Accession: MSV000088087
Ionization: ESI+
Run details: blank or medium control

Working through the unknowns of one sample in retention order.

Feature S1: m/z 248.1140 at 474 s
73.876[2%]
85.076[2%]
95.060[5%] [C5H7N2+ (loss of C6H7N3O2)]
109.076[3%]
111.092[4%] [C6H11N2+ (loss of C5H3N3O2)]
112.087[4%]
120.056[7%] [C6H6N3+ (loss of C5H8N2O2)]
124.087[18%] [C6H10N3+ (loss of C5H4N2O2)]
136.088[4%]
137.083[55%] [C6H9N4+ (loss of C5H5NO2)]
138.086[2%]
138.103[3%]
161.082[100%] [C8H9N4+ (loss of C3H5NO2)]
162.086[12%]
165.077[7%] [C7H9N4O+ (loss of C4H5NO)]
167.994[4%]
168.931[2%]
179.093[81%] [C8H11N4O+ (loss of C3H3NO)]
180.090[3%]
180.097[6%]
187.188[2%]
202.109[9%] [C10H12N5+ (loss of CH2O2)]
205.120[4%]
207.088[11%] [C9H11N4O2+ (loss of C2H3N)]
220.119[34%] [C10H14N5O+ (loss of CO)]
221.123[2%]
ID: Tentative composition C11H14N5O2+. Confidence 0.61.

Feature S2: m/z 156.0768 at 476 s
56.050[8%] [C3H6N+ (loss of C3H4N2O2)]
58.066[8%] [C3H8N+ (loss of C3H2N2O2)]
59.061[10%] [C2H7N2+ (loss of C4H3NO2)]
69.045[38%] [C3H5N2+ (loss of C3H5NO2)]
69.070[6%] [C5H9+ (loss of CHN3O2)]
70.065[14%] [C4H8N+ (loss of C2H2N2O2)]
71.061[5%] [C3H7N2+ (loss of C3H3NO2)]
72.081[11%] [C4H10N+ (loss of C2N2O2)]
83.061[7%] [C4H7N2+ (loss of C2H3NO2)]
84.045[5%] [C4H6NO+ (loss of C2H4N2O)]
85.076[8%] [C4H9N2+ (loss of C2HNO2)]
86.060[8%] [C4H8NO+ (loss of C2H2N2O)]
86.097[9%]
87.055[14%] [C3H7N2O+ (loss of C3H3NO)]
87.092[8%]
95.086[5%]
96.081[6%]
97.065[16%]
97.076[19%] [C5H9N2+ (loss of CHNO2)]
98.060[6%] [C5H8NO+ (loss of CH2N2O)]
98.071[5%] [C4H8N3+ (loss of C2H2O2)]
99.092[6%]
110.071[100%] [C5H8N3+ (loss of CH2O2)]
111.075[6%]
111.092[21%]
112.076[6%]
112.087[12%] [C5H10N3+ (loss of CO2)]
112.112[15%]
113.071[7%] [C5H9N2O+ (loss of HNCO)]
114.066[9%] [C4H8N3O+ (loss of C2H2O)]
114.103[16%]
138.103[16%]
139.106[5%]
139.123[11%]
140.118[8%]
156.077[5%] [C6H10N3O2+ precursor]
ID: [M+H]+ of C6H9N3O2; best candidate, uncertain: histidine, NC(Cc1c[nH]cn1)C(=O)O. Confidence 0.62.
Candidates for C6H9N3O2 [M+H]+, with the chance of each: histidine, NC(Cc1c[nH]cn1)C(=O)O, p=0.62 | none of these, p=0.38

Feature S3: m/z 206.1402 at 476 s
56.050[10%] [C3H6N+ (loss of C7H10N4)]
59.061[10%] [C2H7N2+ (loss of C8H9N3)]
68.050[7%] [C4H6N+ (loss of C6H10N4)]
73.065[12%]
81.045[12%] [C4H5N2+ (loss of C6H11N3)]
83.061[13%] [C4H7N2+ (loss of C6H9N3)]
95.061[18%] [C5H7N2+ (loss of C5H9N3)]
97.076[13%] [C5H9N2+ (loss of C5H7N3)]
98.072[8%] [C4H8N3+ (loss of C6H8N2)]
109.076[12%] [C6H9N2+ (loss of C4H7N3)]
110.072[13%] [C5H8N3+ (loss of C5H8N2)]
111.092[12%] [C6H11N2+ (loss of C4H5N3)]
112.087[21%] [C5H10N3+ (loss of C5H6N2)]
115.965[13%]
122.072[20%] [C6H8N3+ (loss of C4H8N2)]
123.092[14%] [C7H11N2+ (loss of C3H5N3)]
124.087[20%] [C6H10N3+ (loss of C4H6N2)]
133.064[19%] [C7H7N3+•]
136.088[12%] [C7H10N3+ (loss of C3H6N2)]
137.083[100%] [C6H9N4+ (loss of C4H7N)]
138.103[8%] [C7H12N3+ (loss of C3H4N2)]
148.087[18%] [C8H10N3+ (loss of C2H6N2)]
149.083[15%] [C7H9N4+ (loss of C3H7N)]
150.103[7%] [C8H12N3+ (loss of C2H4N2)]
161.082[31%] [C8H9N4+ (loss of C2H7N)]
163.098[16%] [C8H11N4+ (loss of C2H5N)]
164.093[27%] [C7H10N5+ (loss of C3H6)]
164.119[9%] [C9H14N3+ (loss of CH2N2)]
165.077[23%]
165.114[22%] [C8H13N4+ (loss of C2H3N)]
166.109[8%] [C7H12N5+ (loss of C3H4)]
174.090[8%]
179.093[42%]
189.114[20%] [C10H13N4+ (loss of NH3)]
191.144[30%]
206.141[33%] [C10H16N5+ precursor]
ID: Tentative composition C10H16N5+. Confidence 0.68.

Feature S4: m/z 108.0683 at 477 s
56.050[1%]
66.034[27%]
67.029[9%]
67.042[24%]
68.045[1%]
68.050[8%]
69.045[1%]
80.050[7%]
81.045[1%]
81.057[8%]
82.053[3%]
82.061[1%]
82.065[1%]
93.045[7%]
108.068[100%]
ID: Losses from the precursor: HCN to 81.057. By mass alone: 93.045 C5H5N2+, 80.050 C5H6N+, 68.050 C4H6N+, 67.029 C3H3N2+, 66.034 C4H4N+.

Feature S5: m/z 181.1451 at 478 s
56.050[17%] [C3H6N+ (loss of C6H11N3)]
59.061[29%] [C2H7N2+ (loss of C7H10N2)]
68.050[18%] [C4H6N+ (loss of C5H11N3)]
70.065[47%] [C4H8N+ (loss of C5H9N3)]
71.061[16%] [C3H7N2+ (loss of C6H10N2)]
72.081[17%] [C4H10N+ (loss of C5H7N3)]
81.045[18%] [C4H5N2+ (loss of C5H12N2)]
83.061[27%] [C4H7N2+ (loss of C5H10N2)]
95.060[30%] [C5H7N2+ (loss of C4H10N2)]
96.056[20%] [C4H6N3+ (loss of C5H11N)]
97.076[44%] [C5H9N2+ (loss of C4H8N2)]
98.071[29%] [C4H8N3+ (loss of C5H9N)]
99.055[23%]
109.076[19%] [C6H9N2+ (loss of C3H8N2)]
110.071[33%] [C5H8N3+ (loss of C4H9N)]
111.092[26%] [C6H11N2+ (loss of C3H6N2)]
112.087[52%] [C5H10N3+ (loss of C4H7N)]
113.964[100%]
116.972[46%]
122.071[40%] [C6H8N3+ (loss of C3H9N)]
123.081[98%]
123.092[47%] [C7H11N2+ (loss of C2H6N2)]
124.087[27%] [C6H10N3+ (loss of C3H7N)]
131.975[28%]
136.087[30%] [C7H10N3+ (loss of C2H7N)]
137.083[21%] [C6H9N4+ (loss of C3H8)]
138.103[46%] [C7H12N3+ (loss of C2H5N)]
139.062[40%]
139.074[24%]
139.098[68%] [C6H11N4+ (loss of C3H6)]
139.988[32%]
140.082[20%]
140.119[23%] [C7H14N3+ (loss of C2H3N)]
164.119[42%] [C9H14N3+ (loss of NH3)]
165.114[18%] [C8H13N4+ (loss of CH4)]
181.145[77%] [C9H17N4+ precursor]
ID: The ion is C9H17N4+. A better scan would help confirm this. Confidence 0.96.

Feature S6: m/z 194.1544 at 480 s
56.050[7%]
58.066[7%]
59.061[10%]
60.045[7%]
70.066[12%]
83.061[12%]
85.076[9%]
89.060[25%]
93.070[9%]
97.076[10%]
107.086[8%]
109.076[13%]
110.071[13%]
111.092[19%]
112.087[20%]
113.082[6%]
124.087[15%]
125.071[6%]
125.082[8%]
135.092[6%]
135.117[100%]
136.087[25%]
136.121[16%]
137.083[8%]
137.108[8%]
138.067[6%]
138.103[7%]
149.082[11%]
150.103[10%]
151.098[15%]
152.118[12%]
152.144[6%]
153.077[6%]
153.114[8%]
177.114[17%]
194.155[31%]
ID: Tentative composition C12H20NO+. This spectrum alone may not be enough to confirm it.

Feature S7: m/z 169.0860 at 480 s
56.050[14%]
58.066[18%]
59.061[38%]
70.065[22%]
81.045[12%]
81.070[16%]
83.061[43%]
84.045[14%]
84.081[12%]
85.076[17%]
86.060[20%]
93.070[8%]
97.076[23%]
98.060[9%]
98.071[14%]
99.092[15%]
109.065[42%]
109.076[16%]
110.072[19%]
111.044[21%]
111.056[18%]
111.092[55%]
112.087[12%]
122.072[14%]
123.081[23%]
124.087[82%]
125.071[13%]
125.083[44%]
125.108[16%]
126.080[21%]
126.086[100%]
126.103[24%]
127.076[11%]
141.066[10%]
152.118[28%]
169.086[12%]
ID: Losses from the precursor: C2H2O to 127.076, HNCO to 126.080, CH2O2 to 123.081, C2H4O2 to 109.065. By mass alone: 141.066 C6H9N2O2+, 127.076 C7H11O2+, 125.071 C6H9N2O+, 124.087 C6H10N3+, 123.081 C8H11O+, 122.072 C6H8N3+, 112.087 C5H10N3+, 111.092 C6H11N2+, 111.056 C5H7N2O+, 111.044 C6H7O2+, 110.072 C5H8N3+, 109.076 C6H9N2+, 109.065 C7H9O+, 99.092 C5H11N2+, 98.071 C4H8N3+, 98.060 C5H8NO+, 97.076 C5H9N2+, 93.070 C7H9+, 81.070 C6H9+, 59.061 C2H7N2+, 58.066 C3H8N+.

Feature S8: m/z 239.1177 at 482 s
55.055[3%] [C4H7+ (loss of C11H8N2O)]
57.070[4%] [C4H9+ (loss of C11H6N2O)]
60.045[4%] [C2H6NO+ (loss of C13H9N)]
69.070[5%] [C5H9+ (loss of C10H6N2O)]
73.029[4%]
83.086[6%]
84.045[4%] [C4H6NO+ (loss of C11H9N)]
89.060[13%]
90.977[5%]
91.888[4%]
93.045[4%] [C5H5N2+ (loss of C10H10O)]
95.086[5%] [C7H11+ (loss of C8H4N2O)]
109.101[6%]
111.081[4%] [C7H11O+ (loss of C8H4N2)]
118.065[4%] [C8H8N+ (loss of C7H7NO)]
120.056[5%]
122.072[6%]
123.081[16%] [C8H11O+ (loss of C7H4N2)]
133.087[4%]
146.061[15%] [C9H8NO+ (loss of C6H7N)]
146.072[4%]
147.068[16%] [C9H9NO+•]
159.067[11%]
160.075[6%] [C10H10NO+ (loss of C5H5N)]
161.082[7%]
173.082[6%]
185.084[4%] [C12H11NO+•]
187.098[5%]
196.950[4%]
198.078[7%] [C12H10N2O+•]
199.086[14%] [C12H11N2O+ (loss of C3H4)]
200.094[21%] [C12H12N2O+•]
213.078[3%]
224.094[4%] [C14H12N2O+•]
225.102[15%] [C14H13N2O+ (loss of CH2)]
239.118[100%] [C15H15N2O+ precursor]
ID: Tentative composition C15H15N2O+. A better scan would help confirm this. Confidence 0.73.
